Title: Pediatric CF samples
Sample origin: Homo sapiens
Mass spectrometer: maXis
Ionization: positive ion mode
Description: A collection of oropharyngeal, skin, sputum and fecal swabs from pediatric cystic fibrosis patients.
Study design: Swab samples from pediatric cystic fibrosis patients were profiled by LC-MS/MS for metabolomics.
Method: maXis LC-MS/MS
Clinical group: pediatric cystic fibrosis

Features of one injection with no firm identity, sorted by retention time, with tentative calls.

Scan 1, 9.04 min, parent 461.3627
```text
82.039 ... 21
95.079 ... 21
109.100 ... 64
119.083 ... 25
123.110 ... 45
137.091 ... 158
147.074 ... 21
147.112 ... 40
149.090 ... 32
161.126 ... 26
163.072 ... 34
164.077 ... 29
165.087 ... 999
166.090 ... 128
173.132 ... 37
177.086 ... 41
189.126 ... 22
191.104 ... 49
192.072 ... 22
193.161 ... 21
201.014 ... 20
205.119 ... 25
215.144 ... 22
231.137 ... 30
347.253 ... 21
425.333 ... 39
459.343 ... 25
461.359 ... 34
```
Tentative composition C29H49O4+. This scan alone may not settle the call. Much of the strong signal is not assigned to this ion.

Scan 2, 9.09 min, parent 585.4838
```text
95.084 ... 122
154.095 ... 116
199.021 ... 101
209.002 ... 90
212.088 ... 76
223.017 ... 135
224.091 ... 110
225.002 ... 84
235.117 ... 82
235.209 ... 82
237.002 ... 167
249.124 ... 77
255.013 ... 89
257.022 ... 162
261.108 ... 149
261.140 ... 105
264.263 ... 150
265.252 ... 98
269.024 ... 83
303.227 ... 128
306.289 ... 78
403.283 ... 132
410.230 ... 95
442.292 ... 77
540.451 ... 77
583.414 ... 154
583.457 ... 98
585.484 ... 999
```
Tentative composition C36H66NaO4+. This ion alone may not settle the call.

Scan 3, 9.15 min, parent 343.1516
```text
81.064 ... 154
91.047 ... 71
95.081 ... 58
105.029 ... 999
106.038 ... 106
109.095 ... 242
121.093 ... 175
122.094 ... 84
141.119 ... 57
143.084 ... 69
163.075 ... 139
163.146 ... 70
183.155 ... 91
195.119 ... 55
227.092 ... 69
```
Composition C20H23O5+; not identified further. This scan alone may not settle the call. Much of the strong signal is not assigned to this ion.

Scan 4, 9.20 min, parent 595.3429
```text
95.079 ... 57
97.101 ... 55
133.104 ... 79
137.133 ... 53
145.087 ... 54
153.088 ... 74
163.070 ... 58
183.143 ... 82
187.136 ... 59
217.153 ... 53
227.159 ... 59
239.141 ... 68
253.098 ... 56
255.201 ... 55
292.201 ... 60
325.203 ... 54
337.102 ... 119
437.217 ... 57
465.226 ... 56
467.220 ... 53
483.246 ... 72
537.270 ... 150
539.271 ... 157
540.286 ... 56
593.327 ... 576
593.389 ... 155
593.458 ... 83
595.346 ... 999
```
Fragments with one fitting formula: 137.133 C10H17+, 97.101 C7H13+.

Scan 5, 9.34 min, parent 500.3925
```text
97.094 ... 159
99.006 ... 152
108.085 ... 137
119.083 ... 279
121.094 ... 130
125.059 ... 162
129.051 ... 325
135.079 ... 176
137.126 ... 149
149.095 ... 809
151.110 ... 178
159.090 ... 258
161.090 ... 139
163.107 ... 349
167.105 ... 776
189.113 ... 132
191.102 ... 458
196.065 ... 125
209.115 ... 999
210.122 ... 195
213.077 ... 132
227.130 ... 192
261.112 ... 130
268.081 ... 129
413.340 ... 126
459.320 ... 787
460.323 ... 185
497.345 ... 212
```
Composition C28H54NO6+; not identified further. This scan alone may not settle the call.

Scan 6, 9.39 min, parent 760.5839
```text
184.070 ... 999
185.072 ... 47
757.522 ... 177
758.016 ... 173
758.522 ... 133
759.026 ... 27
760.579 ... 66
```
Composition C42H83NO8P+; not identified further.

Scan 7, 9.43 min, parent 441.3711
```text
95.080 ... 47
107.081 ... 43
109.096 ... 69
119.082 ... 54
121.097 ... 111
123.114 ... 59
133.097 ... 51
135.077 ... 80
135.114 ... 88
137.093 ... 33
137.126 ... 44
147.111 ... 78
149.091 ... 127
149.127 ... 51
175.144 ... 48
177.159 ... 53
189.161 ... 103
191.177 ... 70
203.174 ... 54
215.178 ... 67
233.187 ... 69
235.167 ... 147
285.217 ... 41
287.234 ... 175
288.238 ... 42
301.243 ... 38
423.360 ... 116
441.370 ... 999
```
Composition C30H49O2+; not identified further.

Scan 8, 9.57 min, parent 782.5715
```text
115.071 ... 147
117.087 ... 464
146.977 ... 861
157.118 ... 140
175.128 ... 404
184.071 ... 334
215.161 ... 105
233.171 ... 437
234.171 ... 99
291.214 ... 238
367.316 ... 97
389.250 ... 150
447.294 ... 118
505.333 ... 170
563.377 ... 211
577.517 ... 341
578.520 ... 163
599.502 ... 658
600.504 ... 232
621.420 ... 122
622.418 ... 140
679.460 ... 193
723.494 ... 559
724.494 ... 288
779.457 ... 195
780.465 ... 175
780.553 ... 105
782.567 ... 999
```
Tentative composition C44H81NO8P+. This scan alone may not settle the call.

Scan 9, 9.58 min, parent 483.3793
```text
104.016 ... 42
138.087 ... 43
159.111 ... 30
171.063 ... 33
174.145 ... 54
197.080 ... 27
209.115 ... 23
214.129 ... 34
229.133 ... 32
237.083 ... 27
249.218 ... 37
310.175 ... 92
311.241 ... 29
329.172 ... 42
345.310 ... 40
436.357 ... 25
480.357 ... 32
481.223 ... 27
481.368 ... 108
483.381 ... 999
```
Tentative composition C30H52NaO3+. This scan alone may not settle the call.

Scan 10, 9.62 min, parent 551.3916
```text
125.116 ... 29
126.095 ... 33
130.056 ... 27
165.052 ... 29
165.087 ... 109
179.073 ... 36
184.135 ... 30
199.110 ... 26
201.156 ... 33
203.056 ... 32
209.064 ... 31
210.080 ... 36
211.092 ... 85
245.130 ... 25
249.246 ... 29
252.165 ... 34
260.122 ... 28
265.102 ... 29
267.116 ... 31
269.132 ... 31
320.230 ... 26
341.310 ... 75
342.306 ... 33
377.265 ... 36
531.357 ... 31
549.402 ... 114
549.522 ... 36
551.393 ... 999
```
Tentative composition C30H56NaO7+. This ion alone may not settle the call.

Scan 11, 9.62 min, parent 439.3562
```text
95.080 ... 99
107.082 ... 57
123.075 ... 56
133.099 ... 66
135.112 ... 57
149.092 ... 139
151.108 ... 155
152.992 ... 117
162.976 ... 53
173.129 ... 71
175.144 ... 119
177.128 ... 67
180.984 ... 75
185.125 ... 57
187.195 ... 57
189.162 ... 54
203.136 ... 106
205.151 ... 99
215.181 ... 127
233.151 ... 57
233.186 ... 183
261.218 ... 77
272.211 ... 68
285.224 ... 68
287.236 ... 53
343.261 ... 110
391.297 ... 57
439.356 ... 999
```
Tentative composition C30H47O2+.

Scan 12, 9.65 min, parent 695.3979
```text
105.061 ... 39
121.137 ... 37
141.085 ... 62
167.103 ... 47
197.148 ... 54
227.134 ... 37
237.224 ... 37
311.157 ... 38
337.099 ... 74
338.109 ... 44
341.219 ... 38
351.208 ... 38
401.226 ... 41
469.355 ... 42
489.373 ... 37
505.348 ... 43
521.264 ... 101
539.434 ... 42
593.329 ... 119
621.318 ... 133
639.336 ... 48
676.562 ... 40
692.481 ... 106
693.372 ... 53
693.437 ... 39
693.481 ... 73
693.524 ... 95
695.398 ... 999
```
Precursor loses C4H8 to 639.336.

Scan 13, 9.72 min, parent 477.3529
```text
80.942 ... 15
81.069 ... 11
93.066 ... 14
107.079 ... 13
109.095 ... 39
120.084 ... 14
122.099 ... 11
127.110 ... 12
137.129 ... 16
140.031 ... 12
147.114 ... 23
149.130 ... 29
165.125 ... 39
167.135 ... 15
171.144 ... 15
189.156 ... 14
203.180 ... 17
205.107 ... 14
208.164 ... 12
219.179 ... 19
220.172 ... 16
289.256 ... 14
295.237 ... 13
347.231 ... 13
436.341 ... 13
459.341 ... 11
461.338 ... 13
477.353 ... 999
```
Tentative composition C29H49O5+. This scan alone may not settle the call.

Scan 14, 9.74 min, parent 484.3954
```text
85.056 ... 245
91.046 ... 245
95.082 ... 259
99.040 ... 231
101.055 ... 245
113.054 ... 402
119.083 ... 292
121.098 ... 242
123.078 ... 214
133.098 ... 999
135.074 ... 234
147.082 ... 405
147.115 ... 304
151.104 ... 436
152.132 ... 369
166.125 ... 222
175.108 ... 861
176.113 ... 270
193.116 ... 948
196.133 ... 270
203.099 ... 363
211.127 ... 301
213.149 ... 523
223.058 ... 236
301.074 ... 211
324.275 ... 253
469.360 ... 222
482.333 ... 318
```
Tentative composition C28H54NO5+. This scan alone may not settle the call.

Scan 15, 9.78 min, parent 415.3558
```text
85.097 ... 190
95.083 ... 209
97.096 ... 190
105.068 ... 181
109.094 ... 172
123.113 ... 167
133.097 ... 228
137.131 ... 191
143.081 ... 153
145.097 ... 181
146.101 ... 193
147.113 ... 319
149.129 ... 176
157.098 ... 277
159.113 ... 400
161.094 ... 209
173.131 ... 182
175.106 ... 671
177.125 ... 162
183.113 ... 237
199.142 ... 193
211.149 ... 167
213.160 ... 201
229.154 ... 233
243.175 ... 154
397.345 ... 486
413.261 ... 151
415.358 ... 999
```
Composition C28H47O2+; not identified further. Much of the strong signal is not assigned to this ion.
